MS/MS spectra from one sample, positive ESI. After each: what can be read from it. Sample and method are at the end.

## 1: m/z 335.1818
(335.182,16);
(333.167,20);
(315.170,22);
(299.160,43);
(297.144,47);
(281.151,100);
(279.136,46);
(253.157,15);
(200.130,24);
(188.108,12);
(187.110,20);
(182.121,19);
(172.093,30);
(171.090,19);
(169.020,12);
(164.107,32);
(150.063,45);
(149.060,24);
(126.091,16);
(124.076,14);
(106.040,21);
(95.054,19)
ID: Tentative formulas, best first: C14H27N2O7+ 0.24. Precursor loses 2 H2O to 299.160, 3 H2O to 281.151. Fragments with one fitting formula: 106.040 C5H4N3+. Elutes at 0.9 min.

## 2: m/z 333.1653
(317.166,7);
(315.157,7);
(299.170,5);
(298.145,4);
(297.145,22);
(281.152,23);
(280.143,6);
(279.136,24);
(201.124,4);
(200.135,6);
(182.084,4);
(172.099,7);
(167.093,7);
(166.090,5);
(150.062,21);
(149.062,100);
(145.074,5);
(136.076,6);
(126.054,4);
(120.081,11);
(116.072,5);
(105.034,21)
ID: Precursor loses 2 H2O to 297.145. Fragments with one fitting formula: 120.081 C8H10N+. Elutes at 1.0 min.

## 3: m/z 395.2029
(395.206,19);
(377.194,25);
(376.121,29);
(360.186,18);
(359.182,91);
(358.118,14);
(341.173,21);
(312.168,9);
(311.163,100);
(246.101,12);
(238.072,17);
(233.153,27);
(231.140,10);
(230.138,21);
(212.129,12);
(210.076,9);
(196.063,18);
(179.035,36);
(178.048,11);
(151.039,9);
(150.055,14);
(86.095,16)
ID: Precursor loses H2O to 377.194, 2 H2O to 359.182, 3 H2O to 341.173. Elutes at 1.1 min.

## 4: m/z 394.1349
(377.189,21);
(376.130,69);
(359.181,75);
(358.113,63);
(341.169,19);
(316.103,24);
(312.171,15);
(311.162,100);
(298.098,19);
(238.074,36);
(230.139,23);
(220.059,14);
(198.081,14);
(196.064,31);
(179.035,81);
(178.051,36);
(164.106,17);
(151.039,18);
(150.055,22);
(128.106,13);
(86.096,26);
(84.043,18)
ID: Best ion formula, uncertain: C15H24NO11+. Elutes at 1.2 min.

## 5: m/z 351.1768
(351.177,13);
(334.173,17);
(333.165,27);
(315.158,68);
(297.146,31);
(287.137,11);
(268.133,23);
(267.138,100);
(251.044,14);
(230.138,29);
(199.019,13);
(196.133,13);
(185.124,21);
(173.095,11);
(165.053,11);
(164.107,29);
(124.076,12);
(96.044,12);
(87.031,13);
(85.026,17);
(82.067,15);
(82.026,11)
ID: Best ion formula, uncertain: C14H27N2O8+. A better scan would help confirm this. Elutes at 1.3 min.

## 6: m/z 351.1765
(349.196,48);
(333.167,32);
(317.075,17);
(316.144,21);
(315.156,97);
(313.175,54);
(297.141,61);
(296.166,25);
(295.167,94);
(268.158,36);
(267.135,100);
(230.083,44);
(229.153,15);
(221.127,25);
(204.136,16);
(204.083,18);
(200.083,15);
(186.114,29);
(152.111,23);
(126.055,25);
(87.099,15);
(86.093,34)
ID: Precursor loses H2O to 333.167, 2 H2O to 315.156. Elutes at 1.7 min.

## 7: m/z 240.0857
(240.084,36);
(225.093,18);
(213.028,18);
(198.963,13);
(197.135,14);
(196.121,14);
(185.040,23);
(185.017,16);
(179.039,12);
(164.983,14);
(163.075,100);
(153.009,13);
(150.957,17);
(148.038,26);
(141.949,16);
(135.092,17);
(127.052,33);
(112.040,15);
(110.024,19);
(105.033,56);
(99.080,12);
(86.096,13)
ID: Fragments with one fitting formula: 135.092 C8H11N2+, 112.040 C5H6NO2+, 110.024 C5H4NO2+, 86.096 C5H12N+. Elutes at 1.7 min.

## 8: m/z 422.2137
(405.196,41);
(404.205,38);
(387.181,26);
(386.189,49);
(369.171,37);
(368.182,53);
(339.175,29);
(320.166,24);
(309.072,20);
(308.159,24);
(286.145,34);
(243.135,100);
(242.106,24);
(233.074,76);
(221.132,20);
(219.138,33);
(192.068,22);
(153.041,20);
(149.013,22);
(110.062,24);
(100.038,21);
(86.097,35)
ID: Precursor loses H2O to 404.205, 3 H2O to 368.182. Fragments with one fitting formula: 86.097 C5H12N+. Elutes at 2.4 min.

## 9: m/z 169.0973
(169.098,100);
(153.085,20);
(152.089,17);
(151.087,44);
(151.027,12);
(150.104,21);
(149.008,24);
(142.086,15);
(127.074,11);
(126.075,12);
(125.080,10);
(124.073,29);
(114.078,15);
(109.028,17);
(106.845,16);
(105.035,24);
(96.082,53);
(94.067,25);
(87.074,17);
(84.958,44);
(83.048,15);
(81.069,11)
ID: Ion C8H13N2O2+, likely [M+H]+ of C8H12N2O2; structure open. Elutes at 2.4 min.

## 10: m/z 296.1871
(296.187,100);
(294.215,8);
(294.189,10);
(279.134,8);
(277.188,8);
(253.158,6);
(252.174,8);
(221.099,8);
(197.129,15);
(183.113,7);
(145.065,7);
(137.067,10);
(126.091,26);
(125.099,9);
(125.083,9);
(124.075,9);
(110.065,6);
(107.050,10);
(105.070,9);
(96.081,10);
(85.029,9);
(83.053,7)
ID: Ion C16H26NO4+, likely [M+H]+ of C16H25NO4; structure open. Elutes at 2.9 min.

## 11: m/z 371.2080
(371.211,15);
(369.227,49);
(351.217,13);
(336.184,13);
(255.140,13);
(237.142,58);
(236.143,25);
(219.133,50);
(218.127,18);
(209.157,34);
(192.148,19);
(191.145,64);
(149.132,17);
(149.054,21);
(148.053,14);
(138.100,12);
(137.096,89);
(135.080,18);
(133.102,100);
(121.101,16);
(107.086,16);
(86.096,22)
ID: Precursor loses C6H12O6 to 191.145. Fragments with one fitting formula: 149.132 C11H17+, 133.102 C10H13+, 107.086 C8H11+, 86.096 C5H12N+. Elutes at 3.0 min.

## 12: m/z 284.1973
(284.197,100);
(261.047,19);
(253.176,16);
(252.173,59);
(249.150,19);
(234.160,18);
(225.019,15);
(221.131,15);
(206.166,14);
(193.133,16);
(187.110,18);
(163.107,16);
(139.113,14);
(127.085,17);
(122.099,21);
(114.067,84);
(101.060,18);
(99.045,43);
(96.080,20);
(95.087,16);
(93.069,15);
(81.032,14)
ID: The ion is C14H26N3O3+. A better scan would help confirm this. Elutes at 3.0 min.

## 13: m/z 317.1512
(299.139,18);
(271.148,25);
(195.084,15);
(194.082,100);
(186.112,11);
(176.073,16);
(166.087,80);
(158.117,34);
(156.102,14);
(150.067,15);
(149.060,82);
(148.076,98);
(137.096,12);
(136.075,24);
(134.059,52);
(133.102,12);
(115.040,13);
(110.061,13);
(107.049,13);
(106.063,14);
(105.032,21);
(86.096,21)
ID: Ion C17H21N2O4+, likely [M+H]+ of C17H20N2O4; structure open. Elutes at 3.1 min.
Fragment ions: 107.049 C7H7O+; 110.061 C6H8NO+; 115.040 C5H7O3+; 133.102 C10H13+; 136.075 C8H10NO+; 137.096 C9H13O+; 148.076 C9H10NO+; 149.060 C9H9O2+; 156.102 C8H14NO2+; 166.087 C9H12NO2+; 194.082 C10H12NO3+; 299.139 C17H19N2O3+ (loss of H2O)

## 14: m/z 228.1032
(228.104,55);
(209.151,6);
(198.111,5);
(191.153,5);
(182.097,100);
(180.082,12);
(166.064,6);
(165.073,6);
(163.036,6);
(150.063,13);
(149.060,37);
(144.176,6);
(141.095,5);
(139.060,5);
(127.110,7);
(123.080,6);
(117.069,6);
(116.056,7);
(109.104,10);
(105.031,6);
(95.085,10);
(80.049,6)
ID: Tentative formulas, best first: C14H14NO2+ 0.82. The first would be C14H13NO2 as [M+H]+. Assuming C14H14NO2+: main product ions: 182.097 C13H12N+, 180.082 C13H10N+, 149.060 C9H9O2+, 123.080 C8H11O+, 80.049 C5H6N+. Precursor loses CH2O2 to 182.097. Elutes at 3.8 min.

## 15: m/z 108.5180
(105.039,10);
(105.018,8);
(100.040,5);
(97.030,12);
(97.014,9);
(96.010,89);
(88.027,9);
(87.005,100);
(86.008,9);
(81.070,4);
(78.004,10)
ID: Unknown. Elutes at 4.7 min.

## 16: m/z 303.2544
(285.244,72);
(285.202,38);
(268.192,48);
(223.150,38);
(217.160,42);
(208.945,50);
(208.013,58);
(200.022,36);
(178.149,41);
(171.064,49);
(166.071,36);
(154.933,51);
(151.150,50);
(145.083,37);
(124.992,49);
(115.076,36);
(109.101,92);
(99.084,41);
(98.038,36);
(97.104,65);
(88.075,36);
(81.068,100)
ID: Best ion formula, uncertain: C17H35O4+. Much of the strong signal is not assigned to this ion. Elutes at 5.0 min.

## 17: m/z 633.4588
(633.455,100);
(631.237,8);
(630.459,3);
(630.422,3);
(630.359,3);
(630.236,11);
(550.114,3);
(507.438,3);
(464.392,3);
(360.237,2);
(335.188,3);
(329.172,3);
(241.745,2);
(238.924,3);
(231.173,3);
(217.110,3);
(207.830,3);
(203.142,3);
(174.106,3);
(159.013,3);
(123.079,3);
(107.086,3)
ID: Best ion formula, uncertain: C32H66NaO10+. This ion alone may not settle the call. Elutes at 6.6 min.

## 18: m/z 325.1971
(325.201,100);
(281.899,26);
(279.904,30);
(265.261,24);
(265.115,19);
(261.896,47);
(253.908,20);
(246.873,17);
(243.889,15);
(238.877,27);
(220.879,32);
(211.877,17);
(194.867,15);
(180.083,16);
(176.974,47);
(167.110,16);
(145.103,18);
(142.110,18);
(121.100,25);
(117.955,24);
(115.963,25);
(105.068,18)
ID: Not annotated. Elutes at 7.6 min.

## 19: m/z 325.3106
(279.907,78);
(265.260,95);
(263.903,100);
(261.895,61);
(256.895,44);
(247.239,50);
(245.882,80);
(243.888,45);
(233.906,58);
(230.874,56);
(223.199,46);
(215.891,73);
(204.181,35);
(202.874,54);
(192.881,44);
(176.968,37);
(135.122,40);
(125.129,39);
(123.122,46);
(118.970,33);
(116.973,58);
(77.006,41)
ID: Unassigned. Elutes at 7.6 min.

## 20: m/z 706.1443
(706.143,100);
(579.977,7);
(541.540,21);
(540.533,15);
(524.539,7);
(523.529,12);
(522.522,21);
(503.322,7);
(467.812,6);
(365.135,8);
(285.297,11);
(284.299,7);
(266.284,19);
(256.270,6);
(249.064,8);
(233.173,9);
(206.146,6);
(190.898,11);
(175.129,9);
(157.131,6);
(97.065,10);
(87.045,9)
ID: Fragments with one fitting formula: 87.045 C4H7O2+. Elutes at 9.1 min.

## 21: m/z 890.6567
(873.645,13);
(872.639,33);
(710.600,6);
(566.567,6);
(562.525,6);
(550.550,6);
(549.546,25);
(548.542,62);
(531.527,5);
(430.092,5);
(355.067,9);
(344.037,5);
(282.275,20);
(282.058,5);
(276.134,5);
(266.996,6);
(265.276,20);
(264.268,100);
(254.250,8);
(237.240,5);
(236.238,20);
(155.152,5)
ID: Likely the lipid Hex2Cer 36:1;O2 (C48H91NO13, [M+H]+). Elutes at 9.1 min.
Fragment ions: 236.238 C16H30N+; 254.250 C16H32NO+; 264.268 C18H34N+; 355.067 C15H15O10+; 548.542 C36H70NO2+; 562.525 C36H68NO3+; 710.600 C42H80NO7+

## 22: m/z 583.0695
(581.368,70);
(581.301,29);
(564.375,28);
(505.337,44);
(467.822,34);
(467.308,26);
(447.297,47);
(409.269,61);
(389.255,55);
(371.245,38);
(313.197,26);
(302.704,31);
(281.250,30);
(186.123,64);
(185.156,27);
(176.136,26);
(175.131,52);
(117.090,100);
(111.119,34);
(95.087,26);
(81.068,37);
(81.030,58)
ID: No confident match or formula. Elutes at 9.2 min.

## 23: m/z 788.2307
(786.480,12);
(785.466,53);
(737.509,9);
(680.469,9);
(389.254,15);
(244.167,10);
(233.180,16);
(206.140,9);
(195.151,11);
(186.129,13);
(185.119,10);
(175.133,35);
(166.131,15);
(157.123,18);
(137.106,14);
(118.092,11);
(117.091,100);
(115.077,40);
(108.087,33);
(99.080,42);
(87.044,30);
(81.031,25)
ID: Fragments with one fitting formula: 157.123 C9H17O2+, 87.044 C4H7O2+. Elutes at 9.4 min.

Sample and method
Species: Homo sapiens
MS platform: maXis
This injection: treatment: antibiotic use: Never; clinical group: rotavirus vaccine non-responder; material: stool; cesarean delivery: No; extract: 90% ethanol
Data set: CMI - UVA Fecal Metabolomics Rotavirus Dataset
